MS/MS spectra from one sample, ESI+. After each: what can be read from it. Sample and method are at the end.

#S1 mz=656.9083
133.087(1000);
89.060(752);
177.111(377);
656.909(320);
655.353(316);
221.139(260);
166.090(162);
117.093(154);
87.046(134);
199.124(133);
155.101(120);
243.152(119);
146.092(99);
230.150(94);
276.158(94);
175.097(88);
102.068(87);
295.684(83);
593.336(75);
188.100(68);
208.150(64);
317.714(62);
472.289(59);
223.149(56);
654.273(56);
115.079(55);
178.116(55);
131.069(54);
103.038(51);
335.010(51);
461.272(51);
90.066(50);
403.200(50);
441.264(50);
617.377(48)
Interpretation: By mass alone: 146.092 C5H12N3O2+, 89.060 C4H9O2+. Observed at 3.8 min.

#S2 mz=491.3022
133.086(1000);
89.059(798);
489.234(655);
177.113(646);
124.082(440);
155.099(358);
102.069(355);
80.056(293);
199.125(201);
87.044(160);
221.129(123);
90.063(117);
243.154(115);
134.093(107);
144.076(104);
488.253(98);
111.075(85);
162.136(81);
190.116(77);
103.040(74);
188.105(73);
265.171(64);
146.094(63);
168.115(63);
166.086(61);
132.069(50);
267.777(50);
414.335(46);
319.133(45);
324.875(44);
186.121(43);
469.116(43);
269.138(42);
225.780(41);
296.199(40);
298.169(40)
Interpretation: By mass alone: 144.076 C5H10N3O2+, 89.059 C4H9O2+, 87.044 C4H7O2+. Observed at 3.9 min.

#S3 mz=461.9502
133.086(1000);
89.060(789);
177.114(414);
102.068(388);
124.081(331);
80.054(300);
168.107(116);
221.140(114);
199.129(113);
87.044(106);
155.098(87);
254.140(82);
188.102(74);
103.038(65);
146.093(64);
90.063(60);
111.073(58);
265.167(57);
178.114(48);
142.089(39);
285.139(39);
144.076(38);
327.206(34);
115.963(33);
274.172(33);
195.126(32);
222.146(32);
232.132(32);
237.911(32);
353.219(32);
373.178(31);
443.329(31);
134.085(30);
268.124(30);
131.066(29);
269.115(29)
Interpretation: By mass alone: 103.038 C4H7O3+, 89.060 C4H9O2+, 87.044 C4H7O2+. Observed at 3.9 min.

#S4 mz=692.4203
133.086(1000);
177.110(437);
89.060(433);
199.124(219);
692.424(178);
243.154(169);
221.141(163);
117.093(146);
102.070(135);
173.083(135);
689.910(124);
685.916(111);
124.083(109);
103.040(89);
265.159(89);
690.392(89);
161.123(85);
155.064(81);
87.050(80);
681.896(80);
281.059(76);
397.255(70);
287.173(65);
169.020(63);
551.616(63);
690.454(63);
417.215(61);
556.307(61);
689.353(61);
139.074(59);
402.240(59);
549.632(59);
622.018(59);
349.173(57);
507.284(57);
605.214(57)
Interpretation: Tentative composition C34H62NO13+. Observed at 3.9 min.

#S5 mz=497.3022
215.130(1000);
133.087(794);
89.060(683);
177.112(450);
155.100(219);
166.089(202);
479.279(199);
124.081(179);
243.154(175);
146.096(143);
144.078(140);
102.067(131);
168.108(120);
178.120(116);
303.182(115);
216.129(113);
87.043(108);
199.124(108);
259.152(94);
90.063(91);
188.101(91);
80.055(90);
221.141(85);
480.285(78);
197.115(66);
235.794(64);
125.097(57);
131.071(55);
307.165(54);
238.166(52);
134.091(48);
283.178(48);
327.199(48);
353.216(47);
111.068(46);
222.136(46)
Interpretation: By mass alone: 146.096 C10H12N+, 89.060 C4H9O2+, 87.043 C4H7O2+. Observed at 3.9 min.

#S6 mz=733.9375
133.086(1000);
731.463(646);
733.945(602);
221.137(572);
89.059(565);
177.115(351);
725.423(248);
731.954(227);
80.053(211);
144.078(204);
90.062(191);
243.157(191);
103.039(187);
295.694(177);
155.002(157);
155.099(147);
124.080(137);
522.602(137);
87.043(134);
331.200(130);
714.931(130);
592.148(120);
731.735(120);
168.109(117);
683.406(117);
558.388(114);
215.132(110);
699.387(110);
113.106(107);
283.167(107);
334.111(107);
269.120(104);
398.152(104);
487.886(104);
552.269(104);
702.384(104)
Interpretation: By mass alone: 103.039 C4H7O3+, 89.059 C4H9O2+, 87.043 C4H7O2+. Observed at 3.9 min.

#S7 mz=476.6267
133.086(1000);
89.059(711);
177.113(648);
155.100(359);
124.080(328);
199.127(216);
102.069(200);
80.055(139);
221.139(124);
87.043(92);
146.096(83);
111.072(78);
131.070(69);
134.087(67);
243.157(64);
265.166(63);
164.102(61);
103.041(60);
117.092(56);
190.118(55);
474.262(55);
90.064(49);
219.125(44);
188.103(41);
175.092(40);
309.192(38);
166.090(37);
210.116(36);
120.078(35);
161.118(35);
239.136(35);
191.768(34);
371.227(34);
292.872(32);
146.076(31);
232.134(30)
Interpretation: By mass alone: 146.096 C10H12N+, 89.059 C4H9O2+, 87.043 C4H7O2+. Observed at 3.9 min.

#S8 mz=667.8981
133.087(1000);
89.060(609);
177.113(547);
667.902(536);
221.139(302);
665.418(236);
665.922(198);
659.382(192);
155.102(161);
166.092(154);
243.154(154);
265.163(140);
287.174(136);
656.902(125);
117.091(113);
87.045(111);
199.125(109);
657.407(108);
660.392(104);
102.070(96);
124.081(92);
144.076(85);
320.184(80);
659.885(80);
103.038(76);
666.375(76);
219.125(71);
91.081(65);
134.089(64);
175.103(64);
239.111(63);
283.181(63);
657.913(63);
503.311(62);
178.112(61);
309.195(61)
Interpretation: By mass alone: 117.091 C6H13O2+, 89.060 C4H9O2+, 87.045 C4H7O2+. Observed at 3.8 min.

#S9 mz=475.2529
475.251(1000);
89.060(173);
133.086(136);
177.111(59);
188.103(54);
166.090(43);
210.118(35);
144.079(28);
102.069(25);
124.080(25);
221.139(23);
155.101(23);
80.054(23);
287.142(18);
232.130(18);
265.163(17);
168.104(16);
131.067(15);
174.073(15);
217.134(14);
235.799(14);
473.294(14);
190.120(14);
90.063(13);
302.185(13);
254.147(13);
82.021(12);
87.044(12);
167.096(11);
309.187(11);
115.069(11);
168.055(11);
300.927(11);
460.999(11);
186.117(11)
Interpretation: By mass alone: 89.060 C4H9O2+, 87.044 C4H7O2+. Observed at 3.9 min.

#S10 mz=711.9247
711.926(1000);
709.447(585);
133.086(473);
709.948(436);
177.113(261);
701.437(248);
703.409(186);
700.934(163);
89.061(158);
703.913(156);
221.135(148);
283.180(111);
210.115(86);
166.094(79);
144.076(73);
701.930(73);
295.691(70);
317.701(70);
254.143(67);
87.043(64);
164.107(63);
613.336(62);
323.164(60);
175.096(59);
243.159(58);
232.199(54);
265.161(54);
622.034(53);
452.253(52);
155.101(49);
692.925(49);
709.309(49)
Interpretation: By mass alone: 144.076 C5H10N3O2+, 87.043 C4H7O2+. Observed at 3.9 min.

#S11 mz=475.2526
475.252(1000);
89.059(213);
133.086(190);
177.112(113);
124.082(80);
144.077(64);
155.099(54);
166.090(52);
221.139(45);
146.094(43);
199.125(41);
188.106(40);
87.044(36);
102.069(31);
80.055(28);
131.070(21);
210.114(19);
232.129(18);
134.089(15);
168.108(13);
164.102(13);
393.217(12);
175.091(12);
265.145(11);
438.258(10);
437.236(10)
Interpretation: Tentative composition C21H40NaO10+. Another ion of the same compound would help confirm this. Observed at 3.9 min.

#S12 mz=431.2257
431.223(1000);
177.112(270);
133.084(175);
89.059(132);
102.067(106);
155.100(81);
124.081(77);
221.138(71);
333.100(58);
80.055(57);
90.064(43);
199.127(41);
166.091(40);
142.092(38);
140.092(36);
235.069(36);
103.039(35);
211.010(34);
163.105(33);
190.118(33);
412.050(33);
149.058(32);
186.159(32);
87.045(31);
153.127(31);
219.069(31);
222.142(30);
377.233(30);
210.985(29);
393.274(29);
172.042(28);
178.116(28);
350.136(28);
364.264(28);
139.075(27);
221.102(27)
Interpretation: By mass alone: 140.092 C5H10N5+, 103.039 C4H7O3+, 89.059 C4H9O2+. Observed at 3.8 min.

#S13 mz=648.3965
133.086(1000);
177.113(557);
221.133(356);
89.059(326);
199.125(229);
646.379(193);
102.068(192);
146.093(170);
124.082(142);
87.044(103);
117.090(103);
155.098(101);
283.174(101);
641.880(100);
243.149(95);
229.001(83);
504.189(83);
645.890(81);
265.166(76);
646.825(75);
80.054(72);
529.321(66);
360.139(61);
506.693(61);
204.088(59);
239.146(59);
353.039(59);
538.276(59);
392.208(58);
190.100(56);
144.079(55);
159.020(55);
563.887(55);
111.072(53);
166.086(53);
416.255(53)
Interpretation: Tentative composition C32H58NO12+. This scan alone may not settle the call. Observed at 3.8 min.

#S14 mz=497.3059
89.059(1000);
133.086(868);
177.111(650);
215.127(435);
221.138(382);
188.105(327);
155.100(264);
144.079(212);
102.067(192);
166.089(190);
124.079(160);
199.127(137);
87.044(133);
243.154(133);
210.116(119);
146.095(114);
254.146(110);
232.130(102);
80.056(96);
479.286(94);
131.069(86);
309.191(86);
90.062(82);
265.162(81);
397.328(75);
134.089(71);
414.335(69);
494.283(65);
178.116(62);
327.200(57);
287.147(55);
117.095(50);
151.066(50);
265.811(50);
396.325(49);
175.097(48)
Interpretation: By mass alone: 89.059 C4H9O2+, 87.044 C4H7O2+. Observed at 3.9 min.

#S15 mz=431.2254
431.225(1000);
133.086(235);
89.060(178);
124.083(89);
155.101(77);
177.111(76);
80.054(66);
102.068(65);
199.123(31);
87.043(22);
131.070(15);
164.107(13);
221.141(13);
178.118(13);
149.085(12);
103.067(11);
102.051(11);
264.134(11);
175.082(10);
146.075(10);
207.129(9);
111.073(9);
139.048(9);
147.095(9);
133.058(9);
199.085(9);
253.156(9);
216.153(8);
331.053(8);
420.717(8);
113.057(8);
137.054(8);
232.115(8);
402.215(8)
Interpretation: By mass alone: 89.060 C4H9O2+, 87.043 C4H7O2+. Observed at 3.8 min.

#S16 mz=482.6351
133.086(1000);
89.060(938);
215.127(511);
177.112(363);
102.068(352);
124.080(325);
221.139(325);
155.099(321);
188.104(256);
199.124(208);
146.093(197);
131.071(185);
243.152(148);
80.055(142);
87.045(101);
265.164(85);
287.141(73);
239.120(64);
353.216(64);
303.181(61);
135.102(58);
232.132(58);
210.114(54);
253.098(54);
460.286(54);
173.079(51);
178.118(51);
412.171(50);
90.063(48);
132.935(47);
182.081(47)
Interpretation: By mass alone: 135.102 C6H15O3+, 89.060 C4H9O2+, 87.045 C4H7O2+. Observed at 3.9 min.

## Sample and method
Sample origin: Homo sapiens
MS platform: maXis impact HD
Preparation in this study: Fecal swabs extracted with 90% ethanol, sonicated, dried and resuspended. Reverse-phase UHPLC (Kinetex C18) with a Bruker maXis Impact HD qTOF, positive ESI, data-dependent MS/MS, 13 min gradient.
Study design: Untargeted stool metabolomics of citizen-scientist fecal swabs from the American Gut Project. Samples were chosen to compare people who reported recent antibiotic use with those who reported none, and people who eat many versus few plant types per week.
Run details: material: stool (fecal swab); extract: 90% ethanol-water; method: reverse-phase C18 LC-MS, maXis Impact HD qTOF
Dataset: American Gut Phase 1 - Metabolomics
